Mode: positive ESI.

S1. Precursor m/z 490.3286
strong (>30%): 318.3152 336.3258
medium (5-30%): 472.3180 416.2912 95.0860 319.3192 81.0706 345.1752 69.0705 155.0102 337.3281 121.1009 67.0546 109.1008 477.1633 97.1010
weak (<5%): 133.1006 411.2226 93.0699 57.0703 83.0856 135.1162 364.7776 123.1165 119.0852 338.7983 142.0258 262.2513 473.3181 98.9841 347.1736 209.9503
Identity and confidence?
The ion is C25H49NO6P+. Elutes at 34.2 min.

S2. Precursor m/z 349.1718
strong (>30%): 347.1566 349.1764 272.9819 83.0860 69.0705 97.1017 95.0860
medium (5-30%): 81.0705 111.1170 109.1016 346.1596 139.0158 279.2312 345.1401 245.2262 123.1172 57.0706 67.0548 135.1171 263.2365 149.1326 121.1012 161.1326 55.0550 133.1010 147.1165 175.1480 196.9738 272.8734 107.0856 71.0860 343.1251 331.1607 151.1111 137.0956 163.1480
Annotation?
By mass alone: 161.1326 C12H17+, 149.1326 C11H17+, 135.1171 C10H15+, 133.1010 C10H13+, 123.1172 C9H15+, 121.1012 C9H13+, 111.1170 C8H15+, 109.1016 C8H13+, 107.0856 C8H11+, 97.1017 C7H13+, 95.0860 C7H11+, 83.0860 C6H11+, 81.0705 C6H9+, 71.0860 C5H11+, 69.0705 C5H9+, 67.0548 C5H7+. Elutes at 34.8 min.

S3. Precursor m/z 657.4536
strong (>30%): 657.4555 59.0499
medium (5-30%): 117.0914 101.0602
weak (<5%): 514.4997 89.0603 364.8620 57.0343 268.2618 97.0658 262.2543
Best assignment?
By mass alone: 117.0914 C6H13O2+, 101.0602 C5H9O2+, 89.0603 C4H9O2+. Elutes at 34.2 min.

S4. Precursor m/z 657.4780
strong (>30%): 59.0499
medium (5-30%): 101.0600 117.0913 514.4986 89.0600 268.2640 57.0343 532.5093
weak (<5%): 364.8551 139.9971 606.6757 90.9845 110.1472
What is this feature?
Likely PPG (11), CC(O)COC(C)COC(C)COC(C)COC(C)COC(C)COC(C)COC(C)COC(C)COC(C)COC(C)CO (C33H68O12, [M+H]+). Likely class: Organooxygen compounds. Estimated probability 0.85. Elutes at 34.9 min.
Peak assignments: 117.0913 C6H13O2+; 101.0600 C5H9O2+; 89.0600 C4H9O2+ (*COC(C)CO); 59.0499 C3H7O+; 57.0343 C3H5O+
Candidates for C33H68O12 [M+H]+, with the chance of each: PPG (11), CC(O)COC(C)COC(C)COC(C)COC(C)COC(C)COC(C)COC(C)COC(C)COC(C)COC(C)CO 0.85; something else 0.15

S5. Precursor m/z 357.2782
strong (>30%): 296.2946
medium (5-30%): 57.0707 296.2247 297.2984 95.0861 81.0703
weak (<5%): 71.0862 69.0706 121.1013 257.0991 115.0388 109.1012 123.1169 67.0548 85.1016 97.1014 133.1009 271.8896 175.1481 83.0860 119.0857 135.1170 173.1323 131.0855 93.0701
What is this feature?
By mass alone: 95.0861 C7H11+, 81.0703 C6H9+. Elutes at 34.8 min.

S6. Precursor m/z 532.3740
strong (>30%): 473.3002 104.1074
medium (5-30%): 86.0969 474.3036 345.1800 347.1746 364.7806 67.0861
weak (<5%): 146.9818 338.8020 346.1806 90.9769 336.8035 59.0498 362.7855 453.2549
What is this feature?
A weak lead: LPC O-18:0, C26H56NO6P, [M+Na]+. Estimated probability 0.61. Elutes at 34.7 min.
Peak assignments: 473.3002 C23H47NaO6P+; 345.1800 C15H31NaO5P+; 146.9818 C2H5NaO4P+; 104.1074 C5H14NO+; 86.0969 C5H12N+

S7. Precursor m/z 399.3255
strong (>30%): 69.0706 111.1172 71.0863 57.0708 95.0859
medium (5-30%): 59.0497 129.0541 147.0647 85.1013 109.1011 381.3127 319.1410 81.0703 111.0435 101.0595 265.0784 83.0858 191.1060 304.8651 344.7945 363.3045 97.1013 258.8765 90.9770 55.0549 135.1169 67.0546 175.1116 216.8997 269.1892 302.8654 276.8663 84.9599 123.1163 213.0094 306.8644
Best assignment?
Tentative composition C27H43O2+. Estimated probability 0.81. Elutes at 34.7 min.
Peak assignments: 363.3045 C27H39+; 175.1116 C12H15O+; 135.1169 C10H15+; 123.1163 C9H15+; 111.1172 C8H15+; 111.0435 C6H7O2+; 109.1011 C8H13+; 101.0595 C5H9O2+; 97.1013 C7H13+; 95.0859 C7H11+; 85.1013 C6H13+; 83.0858 C6H11+; 81.0703 C6H9+; 71.0863 C5H11+; 69.0706 C5H9+; 67.0546 C5H7+; 59.0497 C3H7O+; 57.0708 C4H9+; 55.0549 C4H7+

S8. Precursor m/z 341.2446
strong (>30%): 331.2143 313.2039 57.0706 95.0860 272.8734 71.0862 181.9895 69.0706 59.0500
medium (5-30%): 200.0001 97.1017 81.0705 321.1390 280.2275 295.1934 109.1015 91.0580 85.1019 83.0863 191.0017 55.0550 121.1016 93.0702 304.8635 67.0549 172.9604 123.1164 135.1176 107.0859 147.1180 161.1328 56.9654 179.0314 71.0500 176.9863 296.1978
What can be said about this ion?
By mass alone: 161.1328 C12H17+, 135.1176 C10H15+, 121.1016 C9H13+, 109.1015 C8H13+, 107.0859 C8H11+, 97.1017 C7H13+, 95.0860 C7H11+, 93.0702 C7H9+, 85.1019 C6H13+, 83.0863 C6H11+, 81.0705 C6H9+, 71.0862 C5H11+, 69.0706 C5H9+, 67.0549 C5H7+. Elutes at 34.2 min.

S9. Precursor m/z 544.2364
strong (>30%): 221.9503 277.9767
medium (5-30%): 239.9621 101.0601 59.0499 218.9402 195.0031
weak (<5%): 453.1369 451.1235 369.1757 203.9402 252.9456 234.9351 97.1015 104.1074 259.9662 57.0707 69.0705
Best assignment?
By mass alone: 101.0601 C5H9O2+, 59.0499 C3H7O+. Elutes at 34.3 min.

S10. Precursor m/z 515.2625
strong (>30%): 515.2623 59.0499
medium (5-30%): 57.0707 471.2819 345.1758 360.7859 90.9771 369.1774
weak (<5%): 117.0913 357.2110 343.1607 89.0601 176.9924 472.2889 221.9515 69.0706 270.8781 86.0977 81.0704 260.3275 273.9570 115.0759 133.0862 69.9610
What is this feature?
By mass alone: 133.0862 C6H13O3+, 117.0913 C6H13O2+, 115.0759 C6H11O2+, 89.0601 C4H9O2+, 81.0704 C6H9+, 69.0706 C5H9+. Elutes at 34.7 min.

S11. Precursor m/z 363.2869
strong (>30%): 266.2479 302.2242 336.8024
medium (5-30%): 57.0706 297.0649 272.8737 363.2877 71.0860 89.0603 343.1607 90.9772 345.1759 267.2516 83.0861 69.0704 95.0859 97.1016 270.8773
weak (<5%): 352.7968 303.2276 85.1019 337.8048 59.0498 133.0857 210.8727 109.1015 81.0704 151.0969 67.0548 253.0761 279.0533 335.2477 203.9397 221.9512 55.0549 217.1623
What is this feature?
By mass alone: 97.1016 C7H13+, 95.0859 C7H11+, 89.0603 C4H9O2+, 83.0861 C6H11+, 71.0860 C5H11+, 69.0704 C5H9+. Elutes at 34.5 min.

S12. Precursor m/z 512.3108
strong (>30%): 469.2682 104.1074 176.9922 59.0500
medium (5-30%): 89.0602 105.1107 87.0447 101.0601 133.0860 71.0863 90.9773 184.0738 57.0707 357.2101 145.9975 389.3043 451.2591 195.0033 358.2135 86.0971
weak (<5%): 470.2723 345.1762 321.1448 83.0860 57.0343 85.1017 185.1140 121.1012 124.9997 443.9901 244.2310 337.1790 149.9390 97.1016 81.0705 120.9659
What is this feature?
The ion is C25H48NNaO6P+. Likely class: Glycerophospholipids. Estimated probability 0.98. Elutes at 34.3 min.
Peak assignments: 451.2591 C23H41NaO5P+; 389.3043 C23H42NaO3+; 358.2135 C16H34NNaO4P+; 321.1448 C12H27NaO6P+; 195.0033 C3H9NaO6P+; 176.9922 C3H7NaO5P+; 145.9975 C2H6NNaO3P+; 104.1074 C5H14NO+; 101.0601 C5H9O2+; 87.0447 C4H7O2+; 86.0971 C5H12N+; 83.0860 C6H11+; 71.0863 C5H11+; 59.0500 C3H7O+; 57.0707 C4H9+; 57.0343 C3H5O+

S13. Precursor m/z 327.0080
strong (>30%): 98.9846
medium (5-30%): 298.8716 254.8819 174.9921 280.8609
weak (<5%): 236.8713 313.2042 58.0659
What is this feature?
Tentative composition C9H19Cl3O4P+. Elutes at 34.8 min.

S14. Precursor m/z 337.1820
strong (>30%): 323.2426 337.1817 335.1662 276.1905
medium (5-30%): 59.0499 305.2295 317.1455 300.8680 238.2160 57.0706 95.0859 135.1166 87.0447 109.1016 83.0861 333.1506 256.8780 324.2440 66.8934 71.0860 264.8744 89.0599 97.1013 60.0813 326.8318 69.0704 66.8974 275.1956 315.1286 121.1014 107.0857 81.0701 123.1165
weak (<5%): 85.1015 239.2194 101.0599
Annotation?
By mass alone: 121.1014 C9H13+, 109.1016 C8H13+, 107.0857 C8H11+, 97.1013 C7H13+, 95.0859 C7H11+, 89.0599 C4H9O2+, 87.0447 C4H7O2+, 83.0861 C6H11+, 81.0701 C6H9+, 71.0860 C5H11+, 69.0704 C5H9+, 60.0813 C3H10N+, 57.0706 C4H9+. Elutes at 34.8 min.

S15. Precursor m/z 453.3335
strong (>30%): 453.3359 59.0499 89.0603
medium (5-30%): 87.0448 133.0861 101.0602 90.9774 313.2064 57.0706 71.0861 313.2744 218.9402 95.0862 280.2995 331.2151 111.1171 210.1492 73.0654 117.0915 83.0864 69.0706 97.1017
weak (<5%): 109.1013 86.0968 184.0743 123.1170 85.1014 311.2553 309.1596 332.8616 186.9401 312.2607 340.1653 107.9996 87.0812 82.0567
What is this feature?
By mass alone: 133.0861 C6H13O3+, 123.1170 C9H15+, 117.0915 C6H13O2+, 111.1171 C8H15+, 109.1013 C8H13+, 101.0602 C5H9O2+, 97.1017 C7H13+, 95.0862 C7H11+, 89.0603 C4H9O2+, 87.0812 C5H11O+, 87.0448 C4H7O2+, 86.0968 C5H12N+, 85.1014 C6H13+, 73.0654 C4H9O+, 71.0861 C5H11+, 57.0706 C4H9+. Often a marker: 133.0861 (polyethylene glycol unit), 89.0603 (polyethylene glycol unit); isomers are possible. Elutes at 34.7 min.

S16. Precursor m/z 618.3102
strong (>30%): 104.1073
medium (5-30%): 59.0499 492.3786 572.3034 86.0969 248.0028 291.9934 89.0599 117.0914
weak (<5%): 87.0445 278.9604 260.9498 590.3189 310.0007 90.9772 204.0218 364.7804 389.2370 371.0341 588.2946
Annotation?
By mass alone: 117.0914 C6H13O2+, 104.1073 C5H14NO+, 89.0599 C4H9O2+, 86.0969 C5H12N+. Often a marker: 104.1073 (choline); isomers are possible. Elutes at 34.5 min.

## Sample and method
Organism: Bathymodiolus childressi
Mass spectrometer: Q Exactive
Preparation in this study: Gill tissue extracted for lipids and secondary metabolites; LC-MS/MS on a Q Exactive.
Study design: Gill tissue from different Bathymodiolus mussel species was extracted to profile lipids and secondary metabolites by LC-MS/MS. The design compares species, with several individuals per species.
Sample metadata: material: gill tissue
Data set: Bathymodiolus comp
Tags: metabolomics
